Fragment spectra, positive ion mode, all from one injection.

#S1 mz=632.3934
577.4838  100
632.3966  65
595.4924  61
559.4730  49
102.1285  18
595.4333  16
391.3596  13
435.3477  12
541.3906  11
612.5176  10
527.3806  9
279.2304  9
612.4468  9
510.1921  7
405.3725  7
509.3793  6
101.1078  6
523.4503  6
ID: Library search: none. No confident formula. Low-mass fragments fit 102.1285 C6H16N+, 101.1078 C5H13N2+. Retention time: 2.2 min.

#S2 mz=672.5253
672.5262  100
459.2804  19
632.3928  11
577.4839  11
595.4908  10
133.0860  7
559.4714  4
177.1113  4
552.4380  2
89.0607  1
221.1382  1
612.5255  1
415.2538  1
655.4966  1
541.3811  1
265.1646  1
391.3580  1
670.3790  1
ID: Best ion formula, uncertain: C34H74NO11+. The call may need more than this one scan. Retention time: 2.2 min.

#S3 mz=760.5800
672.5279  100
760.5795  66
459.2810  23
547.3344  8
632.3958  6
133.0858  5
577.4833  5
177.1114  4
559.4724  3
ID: Best ion formula, uncertain: C38H82NO13+. A better scan would help confirm this. Retention time: 2.2 min.

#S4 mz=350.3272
151.0957  100 (C6H15O4+ loss of C13H29N)
333.2984  16 (C19H41O4+ loss of NH3)
89.0604  13
350.3249  13 (precursor)
133.0841  7
ID: [M+NH4]+ of C19H40O4; a weak lead is 2-[2-(2-tridecoxyethoxy)ethoxy]ethanol, CCCCCCCCCCCCCOCCOCCOCCO or something close to it. Likely class: Organooxygen compounds. Retention time: 2.2 min.
Possible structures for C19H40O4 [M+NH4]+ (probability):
2-[2-(2-tridecoxyethoxy)ethoxy]ethanol, CCCCCCCCCCCCCOCCOCCOCCO 51%
not listed 49%

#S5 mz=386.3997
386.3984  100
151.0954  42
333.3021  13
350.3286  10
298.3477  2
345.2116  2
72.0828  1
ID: Best ion formula, uncertain: C24H52NO2+. Retention time: 2.2 min.

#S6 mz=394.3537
195.1225  100 (C8H19O5+ loss of C13H29N)
386.3997  90
377.3259  51 (C21H45O5+ loss of NH3)
394.3514  33 (precursor)
133.0851  19
89.0595  12
151.0967  9 (C6H15O4+)
333.2992  8 (C19H41O4+ loss of C2H7NO)
350.3293  6
177.1112  5
ID: [M+NH4]+ of C21H44O5; a weak lead is 2-[2-[2-(2-tridecoxyethoxy)ethoxy]ethoxy]ethanol, CCCCCCCCCCCCCOCCOCCOCCOCCO or something close to it. Likely class: Organooxygen compounds. Retention time: 2.2 min.
Possible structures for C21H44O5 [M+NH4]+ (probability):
2-[2-[2-(2-tridecoxyethoxy)ethoxy]ethoxy]ethanol, CCCCCCCCCCCCCOCCOCCOCCOCCO 41%
not listed 59%

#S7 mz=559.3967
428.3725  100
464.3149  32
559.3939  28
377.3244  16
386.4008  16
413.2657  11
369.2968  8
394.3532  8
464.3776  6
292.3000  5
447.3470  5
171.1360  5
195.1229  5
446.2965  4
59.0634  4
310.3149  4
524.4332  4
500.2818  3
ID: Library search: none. Candidate ion formulas, none certain: C29H55N2O8+ 0.18. Retention time: 2.2 min.

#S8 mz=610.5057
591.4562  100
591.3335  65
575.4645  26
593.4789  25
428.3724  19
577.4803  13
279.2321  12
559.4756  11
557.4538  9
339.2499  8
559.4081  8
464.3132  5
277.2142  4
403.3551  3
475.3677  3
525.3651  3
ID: Best ion formula, uncertain: C36H68NO6+. Much of the strong signal is not assigned to this ion. Retention time: 2.2 min.

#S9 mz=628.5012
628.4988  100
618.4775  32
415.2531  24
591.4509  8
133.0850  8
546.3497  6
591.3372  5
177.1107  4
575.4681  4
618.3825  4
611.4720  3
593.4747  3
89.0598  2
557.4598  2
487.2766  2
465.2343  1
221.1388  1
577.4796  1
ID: C32H70NO10+; most likely C32H66O10 as [M+NH4]+. No structure assigned. Retention time: 2.2 min.

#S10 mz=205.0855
149.0224  100 (C8H5O3+ loss of C4H8)
121.0284  39 (C7H5O2+ loss of C5H8O)
124.0802  7
57.0843  6
119.9774  4
118.0650  4
ID: [M+H-H2O]+ of C12H14O4; probably Monobutyl phthalate, CCCCOC(=O)c1ccccc1C(=O)O or a near isomer. Likely class: Benzene and substituted derivatives. Retention time: 2.3 min.
Possible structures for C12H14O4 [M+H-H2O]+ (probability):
Monobutyl phthalate, CCCCOC(=O)c1ccccc1C(=O)O 40%
not listed 60%

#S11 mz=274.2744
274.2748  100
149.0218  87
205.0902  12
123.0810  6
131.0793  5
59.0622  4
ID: Best ion formula, uncertain: C16H36NO2+. Retention time: 2.3 min.

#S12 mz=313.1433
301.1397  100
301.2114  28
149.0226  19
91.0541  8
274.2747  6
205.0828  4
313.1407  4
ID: Composition C19H21O4+; not identified further. A better scan would help confirm this. Much of the strong signal is not assigned to this ion. Retention time: 2.3 min.

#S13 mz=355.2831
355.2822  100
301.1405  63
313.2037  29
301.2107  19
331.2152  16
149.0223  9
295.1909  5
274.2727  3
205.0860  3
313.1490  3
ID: Composition C19H40NaO4+; not identified further. This ion alone may not settle the call. Much of the strong signal is not assigned to this ion. Retention time: 2.3 min.

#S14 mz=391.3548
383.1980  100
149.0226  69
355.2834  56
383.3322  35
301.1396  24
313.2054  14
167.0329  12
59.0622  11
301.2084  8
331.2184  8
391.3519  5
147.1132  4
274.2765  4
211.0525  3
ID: Best ion formula, uncertain: C24H48NaO2+. This ion alone may not settle the call. Much of the strong signal is not assigned to this ion. Retention time: 2.3 min.

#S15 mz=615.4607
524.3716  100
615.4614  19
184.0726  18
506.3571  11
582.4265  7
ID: Best ion formula, uncertain: C36H64NaO6+. This ion alone may not settle the call. Much of the strong signal is not assigned to this ion. Retention time: 2.3 min.

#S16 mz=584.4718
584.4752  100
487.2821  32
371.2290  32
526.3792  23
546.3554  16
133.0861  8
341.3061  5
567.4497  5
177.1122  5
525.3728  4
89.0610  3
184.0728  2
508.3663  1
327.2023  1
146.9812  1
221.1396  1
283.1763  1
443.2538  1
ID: Composition C30H66NO9+; not identified further. A better scan would help confirm this. Retention time: 2.3 min.

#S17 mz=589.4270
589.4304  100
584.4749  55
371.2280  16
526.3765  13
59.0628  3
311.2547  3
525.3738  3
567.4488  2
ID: Best ion formula, uncertain: C30H62NaO9+. This ion alone may not settle the call. Retention time: 2.3 min.

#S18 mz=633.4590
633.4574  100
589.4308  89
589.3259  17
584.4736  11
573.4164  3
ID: Best ion formula, uncertain: C32H66NaO10+. This ion alone may not settle the call. Retention time: 2.3 min.

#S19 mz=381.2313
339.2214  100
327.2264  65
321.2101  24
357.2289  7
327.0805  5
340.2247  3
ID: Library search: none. No confident formula. Neutral losses: C2H2O to 339.2214, C2H4O2 to 321.2101. Retention time: 2.4 min.

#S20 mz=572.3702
572.3690  100 (precursor)
513.2942  39 (C25H47NaO7P+ loss of C3H9N)
339.2202  18
381.2478  4
321.2103  4
425.3266  3
327.2257  2
367.3217  2 (C23H43O3+)
146.9812  2 (C2H5NaO4P+)
104.1078  2 (C5H14NO+)
357.2318  1
ID: Likely the lipid LPC 20:1 (C28H56NO7P, [M+Na]+). This ion alone may not settle the call. Retention time: 2.5 min.

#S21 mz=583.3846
219.1743  100 (C15H23O+)
583.3865  68 (precursor)
525.3746  15
572.3687  10
513.2942  4
ID: Best ion formula, uncertain: C33H51N4O5+. Retention time: 2.5 min.
Possible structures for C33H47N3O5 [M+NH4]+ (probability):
CC(C)(C)c1cc(Cn2c(=O)[nH]c(=O)n(Cc3cc(C(C)(C)C)c(O)c(C(C)(C)C)c3)c2=O)cc(C(C)(C)C)c1O 46%
not listed 54%

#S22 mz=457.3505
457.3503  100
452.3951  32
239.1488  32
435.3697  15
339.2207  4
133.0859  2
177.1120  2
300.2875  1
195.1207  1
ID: C24H50NaO6+; most likely C24H50O6 as [M+Na]+. No structure assigned. Retention time: 2.5 min.

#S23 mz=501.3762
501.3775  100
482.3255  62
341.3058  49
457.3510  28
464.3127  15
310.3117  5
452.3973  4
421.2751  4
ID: Best ion formula, uncertain: C26H54NaO7+. A better scan would help confirm this. Retention time: 2.5 min.

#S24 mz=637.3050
637.3074  100 (precursor)
581.2448  64 (C29H43O8P2+ loss of C4H8)
525.1826  21 (C25H35O8P2+ loss of C8H16)
393.0883  7 (C15H23O8P2+)
337.0254  6
469.1193  4 (C21H27O8P2+ loss of C12H24)
ID: Best ion formula, uncertain: C33H51O8P2+. This ion alone may not settle the call. Retention time: 2.5 min.

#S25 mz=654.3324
637.3069  100 (C33H51O8P2+ loss of NH3)
581.2442  74 (C29H43O8P2+ loss of C4H11N)
525.1821  23 (C25H35O8P2+ loss of C8H19N)
654.3344  20 (precursor)
393.0883  8
337.0252  6
469.1199  6 (C21H27O8P2+ loss of C12H27N)
638.9613  5
638.7640  3
ID: Tentatively CC(C)(C)c1ccc(OP2(=O)OCC3(CO2)COP(=O)(Oc2ccc(C(C)(C)C)cc2C(C)(C)C)OC3)c(C(C)(C)C)c1 (C33H50O8P2, [M+NH4]+). Retention time: 2.5 min.
Possible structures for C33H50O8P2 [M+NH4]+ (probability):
CC(C)(C)c1ccc(OP2(=O)OCC3(CO2)COP(=O)(Oc2ccc(C(C)(C)C)cc2C(C)(C)C)OC3)c(C(C)(C)C)c1 63%
not listed 37%

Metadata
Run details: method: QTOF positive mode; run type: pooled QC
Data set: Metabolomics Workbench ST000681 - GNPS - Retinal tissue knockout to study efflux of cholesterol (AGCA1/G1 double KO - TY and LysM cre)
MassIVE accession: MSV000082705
